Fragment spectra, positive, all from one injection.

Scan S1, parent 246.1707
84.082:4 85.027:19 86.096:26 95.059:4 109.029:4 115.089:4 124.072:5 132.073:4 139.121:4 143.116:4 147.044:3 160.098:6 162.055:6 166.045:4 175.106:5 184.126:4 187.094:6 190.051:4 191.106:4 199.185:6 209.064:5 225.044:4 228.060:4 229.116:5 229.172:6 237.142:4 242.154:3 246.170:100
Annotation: Best ion formula, uncertain: C12H24NO4+. Retention time: 126 s.

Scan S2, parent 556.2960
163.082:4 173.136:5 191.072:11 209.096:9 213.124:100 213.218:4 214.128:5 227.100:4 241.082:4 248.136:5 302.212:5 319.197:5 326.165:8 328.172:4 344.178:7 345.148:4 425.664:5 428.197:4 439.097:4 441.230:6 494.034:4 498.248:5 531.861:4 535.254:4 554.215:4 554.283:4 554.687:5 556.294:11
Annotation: Ion C25H42N5O9+, likely [M+H]+ of C25H41N5O9; structure open. This scan alone may not settle the call. Confidence 0.86. Retention time: 135 s.
Assigned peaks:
  556.294 precursor
  498.248 C23H36N3O9+ (loss of C2H6N2)
  441.230 C20H33N4O7+
  326.165 C10H24N5O7+
  319.197 C13H27N4O5+
  302.212 C19H28NO2+
  248.136 C8H18N5O4+
  241.082 C10H13N2O5+
  213.124 C10H17N2O3+
  209.096 C15H13O+
  191.072 C11H11O3+

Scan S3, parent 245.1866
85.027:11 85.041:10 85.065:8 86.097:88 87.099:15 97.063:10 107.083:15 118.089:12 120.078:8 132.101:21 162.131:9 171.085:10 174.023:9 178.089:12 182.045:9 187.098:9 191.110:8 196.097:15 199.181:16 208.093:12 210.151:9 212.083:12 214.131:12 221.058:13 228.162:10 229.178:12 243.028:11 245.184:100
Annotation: Ion C12H25N2O3+, likely [M+H]+ of C12H24N2O3; structure open. Class: Carboxylic acids and derivatives. Confidence 0.73. Retention time: 130 s.
Structure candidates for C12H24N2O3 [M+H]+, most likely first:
  10% Leucylleucine, CC(C)CC(N)C(=O)NC(CC(C)C)C(=O)O
  8% H-Leu-Ile-OH, CCC(C)C(NC(=O)C(N)CC(C)C)C(=O)O
  82% none of these
Assigned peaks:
  245.184 precursor
  210.151 C12H20NO2+ (loss of H2O + NH3)
  199.181 C11H23N2O+ (loss of CH2O2)
  132.101 C6H14NO2+
  107.083 C3H11N2O2+
  97.063 C6H9O+
  86.097 C5H12N+
  85.065 C5H9O+
  85.041 C3H5N2O+

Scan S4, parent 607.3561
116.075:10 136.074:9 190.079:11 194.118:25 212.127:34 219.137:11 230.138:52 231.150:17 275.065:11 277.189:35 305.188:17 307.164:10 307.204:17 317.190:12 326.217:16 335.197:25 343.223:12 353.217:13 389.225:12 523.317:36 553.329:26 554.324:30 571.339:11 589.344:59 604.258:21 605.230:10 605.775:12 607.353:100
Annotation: Neutral losses: H2O to 589.344, 2 H2O to 571.339, 3 H2O to 553.329. Ranked ion formulas (unconfirmed): C32H51N2O9+ (score 0.14, explains 92%). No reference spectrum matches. Retention time: 141 s.

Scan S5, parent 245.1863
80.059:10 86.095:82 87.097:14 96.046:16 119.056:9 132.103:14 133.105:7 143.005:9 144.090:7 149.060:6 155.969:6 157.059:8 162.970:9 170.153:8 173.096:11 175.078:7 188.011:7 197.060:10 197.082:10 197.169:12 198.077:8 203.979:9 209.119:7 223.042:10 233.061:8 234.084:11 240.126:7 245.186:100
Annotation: Ion C12H25N2O3+, likely [M+H]+ of C12H24N2O3; structure open. Retention time: 135 s.

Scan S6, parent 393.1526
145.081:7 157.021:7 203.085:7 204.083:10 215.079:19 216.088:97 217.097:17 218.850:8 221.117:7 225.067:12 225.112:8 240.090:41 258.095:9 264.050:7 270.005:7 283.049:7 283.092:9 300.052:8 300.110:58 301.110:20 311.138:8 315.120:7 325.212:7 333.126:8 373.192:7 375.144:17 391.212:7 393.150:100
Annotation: Tentatively COC(=O)NC(C(=O)OC)C(O)Cc1c(C)nc2n(C)c3nc[nH]c3c(=O)n12 (C16H20N6O6, [M+H]+). Class: Carboxylic acids and derivatives. This scan alone may not settle the call. Confidence 0.58. Retention time: 138 s.
Structure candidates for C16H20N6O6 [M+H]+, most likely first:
  58% COC(=O)NC(C(=O)OC)C(O)Cc1c(C)nc2n(C)c3nc[nH]c3c(=O)n12
  42% none of these
Assigned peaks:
  393.150 precursor
  375.144 C16H19N6O5+ (loss of H2O)
  315.120 C14H15N6O3+ (loss of C2H6O3)
  300.110 C14H14N5O3+ (loss of C2H7NO3)
  258.095 C11H16NO6+
  225.067 C13H9N2O2+
  217.097 C12H13N2O2+

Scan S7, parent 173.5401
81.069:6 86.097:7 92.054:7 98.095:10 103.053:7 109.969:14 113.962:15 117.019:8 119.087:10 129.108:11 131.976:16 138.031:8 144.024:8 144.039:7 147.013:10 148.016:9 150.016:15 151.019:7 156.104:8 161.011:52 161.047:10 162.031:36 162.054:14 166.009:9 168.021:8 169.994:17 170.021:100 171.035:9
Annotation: No formula scored well. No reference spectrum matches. Retention time: 125 s.

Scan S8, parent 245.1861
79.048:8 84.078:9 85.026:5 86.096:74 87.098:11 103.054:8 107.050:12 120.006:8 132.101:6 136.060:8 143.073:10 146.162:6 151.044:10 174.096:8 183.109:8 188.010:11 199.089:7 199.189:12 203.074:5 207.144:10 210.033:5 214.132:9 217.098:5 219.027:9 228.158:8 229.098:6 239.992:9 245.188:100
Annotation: Ion C12H25N2O3+, likely [M+H]+ of C12H24N2O3; structure open. Retention time: 134 s.

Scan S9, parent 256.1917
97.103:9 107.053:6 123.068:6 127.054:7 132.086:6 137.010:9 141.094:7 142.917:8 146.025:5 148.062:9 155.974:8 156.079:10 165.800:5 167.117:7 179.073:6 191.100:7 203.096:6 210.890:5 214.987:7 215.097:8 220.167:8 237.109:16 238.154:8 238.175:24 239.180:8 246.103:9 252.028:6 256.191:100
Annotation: Best ion formula, uncertain: C14H26NO3+. This scan alone may not settle the call. Retention time: 133 s.

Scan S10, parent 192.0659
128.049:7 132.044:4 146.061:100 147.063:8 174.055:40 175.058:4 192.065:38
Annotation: Likely (2-oxo-2,3-dihydro-1H-indol-3-yl)acetic acid, O=C(O)CC1C(O)=Nc2ccccc21 (C10H9NO3, [M+H]+). Class: Indoles and derivatives. Confidence 0.78. Retention time: 142 s.
Structure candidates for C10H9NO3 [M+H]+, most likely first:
  78% (2-oxo-2,3-dihydro-1H-indol-3-yl)acetic acid, O=C(O)CC1C(O)=Nc2ccccc21
  3% 4-hydroxy-1,2-dihydroquinoline-2-carboxylic acid, O=C(O)C1C=C(O)c2ccccc2N1
  19% none of these
Assigned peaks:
  192.065 precursor
  174.055 C10H8NO2+ (loss of H2O)
  146.061 C9H8NO+ (loss of CH2O2)
  132.044 C8H6NO+ (piece *C1C(O)=Nc2ccccc21)
  128.049 C9H6N+ (loss of CH2O2 + H2O)

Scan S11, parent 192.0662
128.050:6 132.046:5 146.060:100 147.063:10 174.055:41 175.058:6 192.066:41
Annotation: Likely (2-oxo-2,3-dihydro-1H-indol-3-yl)acetic acid, O=C(O)CC1C(O)=Nc2ccccc21 (C10H9NO3, [M+H]+). Class: Indoles and derivatives. Confidence 0.78. Retention time: 141 s.
Structure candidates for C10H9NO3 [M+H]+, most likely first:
  78% (2-oxo-2,3-dihydro-1H-indol-3-yl)acetic acid, O=C(O)CC1C(O)=Nc2ccccc21
  3% 4-hydroxy-1,2-dihydroquinoline-2-carboxylic acid, O=C(O)C1C=C(O)c2ccccc2N1
  19% none of these
Assigned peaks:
  192.066 precursor
  174.055 C10H8NO2+ (loss of H2O)
  146.060 C9H8NO+ (loss of CH2O2)
  132.046 C8H6NO+ (piece *C1C(O)=Nc2ccccc21)
  128.050 C9H6N+ (loss of CH2O2 + H2O)

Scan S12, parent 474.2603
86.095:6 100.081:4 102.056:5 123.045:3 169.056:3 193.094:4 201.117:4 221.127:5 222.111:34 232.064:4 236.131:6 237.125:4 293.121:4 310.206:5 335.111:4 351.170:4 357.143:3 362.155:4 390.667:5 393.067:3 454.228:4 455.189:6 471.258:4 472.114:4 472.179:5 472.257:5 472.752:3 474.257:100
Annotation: Fragments with one fitting formula: 102.056 C4H8NO2+, 86.095 C5H12N+. Commonly read as 86.095 (leucine or isoleucine immonium), though other structures fit. No formula scored well. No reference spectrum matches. Retention time: 136 s.

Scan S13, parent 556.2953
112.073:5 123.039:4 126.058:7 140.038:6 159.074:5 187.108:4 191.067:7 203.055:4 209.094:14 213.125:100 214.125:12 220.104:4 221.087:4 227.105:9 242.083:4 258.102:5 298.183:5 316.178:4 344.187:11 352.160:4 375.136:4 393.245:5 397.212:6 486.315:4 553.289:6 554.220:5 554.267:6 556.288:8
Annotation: Ion C25H42N5O9+, likely [M+H]+ of C25H41N5O9; structure open. This scan alone may not settle the call. Confidence 0.83. Retention time: 136 s.
Assigned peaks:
  397.212 C23H29N2O4+
  375.136 C15H23N2O9+
  344.187 C20H26NO4+
  298.183 C12H28NO7+
  227.105 C15H15O2+
  221.087 C6H13N4O5+
  220.104 C6H14N5O4+
  213.125 C10H17N2O3+
  209.094 C10H13N2O3+
  191.067 C6H11N2O5+
  187.108 C8H15N2O3+
  123.039 C2H7N2O4+

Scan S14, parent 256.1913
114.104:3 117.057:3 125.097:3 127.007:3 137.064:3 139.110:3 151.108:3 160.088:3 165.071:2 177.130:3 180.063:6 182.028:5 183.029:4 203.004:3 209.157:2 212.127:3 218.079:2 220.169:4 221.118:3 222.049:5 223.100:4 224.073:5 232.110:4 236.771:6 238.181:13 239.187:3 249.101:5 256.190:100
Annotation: Best ion formula, uncertain: C14H26NO3+. Retention time: 131 s.

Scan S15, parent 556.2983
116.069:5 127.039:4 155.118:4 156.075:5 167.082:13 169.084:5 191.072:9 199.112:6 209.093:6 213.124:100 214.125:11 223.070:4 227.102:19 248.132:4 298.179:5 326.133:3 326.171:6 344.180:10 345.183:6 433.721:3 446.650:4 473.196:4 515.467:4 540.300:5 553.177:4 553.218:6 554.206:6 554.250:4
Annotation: Ion C25H42N5O9+, likely [M+H]+ of C25H41N5O9; structure open. This scan alone may not settle the call. Confidence 0.89. Retention time: 133 s.
Assigned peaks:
  326.171 C15H24N3O5+
  227.102 C10H15N2O4+
  223.070 C10H11N2O4+
  213.124 C10H17N2O3+
  209.093 C10H13N2O3+
  199.112 C14H15O+
  191.072 C11H11O3+
  167.082 C8H11N2O2+
  156.075 C6H10N3O2+
  155.118 C8H15N2O+

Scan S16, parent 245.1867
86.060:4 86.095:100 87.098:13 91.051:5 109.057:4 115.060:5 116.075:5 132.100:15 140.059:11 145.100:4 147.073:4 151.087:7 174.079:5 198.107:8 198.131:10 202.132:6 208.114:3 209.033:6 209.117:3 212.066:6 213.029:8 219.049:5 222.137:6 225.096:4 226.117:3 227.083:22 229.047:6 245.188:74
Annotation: Ion C12H25N2O3+, likely [M+H]+ of C12H24N2O3; structure open. Class: Carboxylic acids and derivatives. Confidence 0.86. Retention time: 139 s.
Structure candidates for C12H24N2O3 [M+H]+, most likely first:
  19% Leucylleucine, CC(C)CC(N)C(=O)NC(CC(C)C)C(=O)O
  4% H-Leu-Ile-OH, CCC(C)C(NC(=O)C(N)CC(C)C)C(=O)O
  77% none of these
Assigned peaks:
  245.188 precursor
  132.100 C6H14NO2+
  91.051 C2H7N2O2+
  86.095 C5H12N+

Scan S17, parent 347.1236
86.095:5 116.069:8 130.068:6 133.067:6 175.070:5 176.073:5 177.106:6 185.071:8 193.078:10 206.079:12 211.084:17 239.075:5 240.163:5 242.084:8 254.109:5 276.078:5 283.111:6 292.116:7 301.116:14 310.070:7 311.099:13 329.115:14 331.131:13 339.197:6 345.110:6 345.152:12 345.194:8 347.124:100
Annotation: Best ion formula, uncertain: C17H19N2O6+. Retention time: 134 s.

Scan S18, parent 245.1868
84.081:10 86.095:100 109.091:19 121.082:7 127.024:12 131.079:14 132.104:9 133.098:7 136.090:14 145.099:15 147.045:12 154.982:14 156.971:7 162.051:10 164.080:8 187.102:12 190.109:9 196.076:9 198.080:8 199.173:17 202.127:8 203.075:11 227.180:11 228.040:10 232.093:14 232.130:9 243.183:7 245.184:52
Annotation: Ion formula C12H25N2O3+; adduct and structure open. This scan alone may not settle the call. Retention time: 132 s.

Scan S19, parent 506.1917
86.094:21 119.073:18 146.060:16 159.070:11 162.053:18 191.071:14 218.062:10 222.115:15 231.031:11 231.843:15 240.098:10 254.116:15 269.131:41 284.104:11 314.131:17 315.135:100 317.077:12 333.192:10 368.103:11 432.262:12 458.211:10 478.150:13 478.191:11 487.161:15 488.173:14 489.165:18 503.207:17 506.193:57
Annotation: Ion C27H28N3O7+, likely [M+H]+ of C27H27N3O7; structure open. Class: Carboxylic acids and derivatives. This scan alone may not settle the call. Confidence 0.92. Retention time: 142 s.
Structure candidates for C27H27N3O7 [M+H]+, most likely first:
  13% NC1Cc2ccc(O)c(c2)Oc2ccc(cc2)CC(C(=O)O)NC(=O)C(Cc2ccc(O)cc2)NC1=O (in silico)
  87% none of these
Assigned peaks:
  506.193 precursor
  489.165 C27H25N2O7+ (loss of NH3)
  317.077 C15H13N2O6+
  314.131 C20H16N3O+
  240.098 C10H14N3O4+
  218.062 C15H8NO+
  191.071 C11H11O3+
  146.060 C9H8NO+

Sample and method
Sample origin: Mus musculus
Mass spectrometer: maXis
Study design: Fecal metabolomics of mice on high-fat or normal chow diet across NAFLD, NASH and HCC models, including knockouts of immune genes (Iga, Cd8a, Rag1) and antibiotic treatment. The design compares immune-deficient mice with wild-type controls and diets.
Sample: health: NASH, HCC; treatment: normal chow diet; time: 6 months; extract: ethanol-water (9:1); strain: C57Bl/6; antibiotics: none; method: reverse phase C18, ESI positive, maXis Impact HD; material: feces
Study: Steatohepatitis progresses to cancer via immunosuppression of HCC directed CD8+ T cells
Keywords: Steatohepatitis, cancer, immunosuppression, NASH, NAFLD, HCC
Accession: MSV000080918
